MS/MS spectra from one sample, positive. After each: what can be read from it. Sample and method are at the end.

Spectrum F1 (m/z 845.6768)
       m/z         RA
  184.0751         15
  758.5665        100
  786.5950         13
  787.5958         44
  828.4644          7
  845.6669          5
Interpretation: Best ion formula, uncertain: C47H94N2O8P+. Elutes at 371 s.
Peak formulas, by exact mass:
m/z 758.5665 C42H81NO8P+ loss of C5H13N
m/z 787.5958 C43H84N2O8P+ loss of C4H10
m/z 845.6669 C47H94N2O8P+ precursor

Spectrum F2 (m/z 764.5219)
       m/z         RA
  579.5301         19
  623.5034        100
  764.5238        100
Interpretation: Ion formula C43H75NO8P+; adduct and structure open. This scan alone may not settle the call. Elutes at 370 s.

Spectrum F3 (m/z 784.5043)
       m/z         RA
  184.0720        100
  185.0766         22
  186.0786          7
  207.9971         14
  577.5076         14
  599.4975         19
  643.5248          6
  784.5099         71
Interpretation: Best ion formula, uncertain: C40H76NNaO10P+. Likely class: Glycerophospholipids. Estimated probability 0.67. Elutes at 356 s.
Peak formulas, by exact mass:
m/z 207.9971 C3H8NNaO6P+
m/z 784.5099 C40H76NNaO10P+ precursor

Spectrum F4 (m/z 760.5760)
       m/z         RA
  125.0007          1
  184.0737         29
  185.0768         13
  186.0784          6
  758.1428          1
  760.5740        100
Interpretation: Likely the lipid PC 34:2 (C42H80NO8P, [M+H]+). What was isolated is the M+2 isotope of that ion. Estimated probability 0.87. Elutes at 365 s.

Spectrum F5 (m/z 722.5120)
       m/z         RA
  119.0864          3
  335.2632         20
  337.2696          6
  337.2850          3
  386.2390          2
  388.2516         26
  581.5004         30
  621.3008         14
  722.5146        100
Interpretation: Best ion formula, uncertain: C41H73NO7P+. Likely class: Glycerophospholipids. Estimated probability 0.80. Elutes at 355 s.
Peak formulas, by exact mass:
m/z 119.0864 C9H11+
m/z 335.2632 C24H33N+•
m/z 337.2850 C18H42O3P+
m/z 388.2516 C23H34NO4+
m/z 722.5146 C41H73NO7P+ precursor

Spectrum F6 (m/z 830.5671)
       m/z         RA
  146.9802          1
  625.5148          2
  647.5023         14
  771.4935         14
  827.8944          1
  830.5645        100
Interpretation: Likely formula C46H82NO8P ([M+Na]+, ion C46H82NNaO8P+). Likely class: Glycerophospholipids. Estimated probability 0.81. Elutes at 374 s.
Peak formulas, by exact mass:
m/z 771.4935 C43H73NaO8P+ loss of C3H9N
m/z 830.5645 C46H82NNaO8P+ precursor

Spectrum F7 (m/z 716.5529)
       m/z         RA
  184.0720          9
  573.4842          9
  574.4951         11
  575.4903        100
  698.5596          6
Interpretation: Best ion formula, uncertain: C40H79NO7P+. This scan alone may not settle the call. Elutes at 353 s.

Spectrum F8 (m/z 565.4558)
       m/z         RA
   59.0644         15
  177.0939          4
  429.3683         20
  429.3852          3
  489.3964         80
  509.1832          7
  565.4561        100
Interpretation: Formula candidates: C33H61N2O5+ (66% of fragment height). Elutes at 337 s.

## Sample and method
Sample origin: Homo sapiens
Dose: 1 uM
Method: positive ion mode
Material: white adipose tissue
Time: 7 days
Dataset: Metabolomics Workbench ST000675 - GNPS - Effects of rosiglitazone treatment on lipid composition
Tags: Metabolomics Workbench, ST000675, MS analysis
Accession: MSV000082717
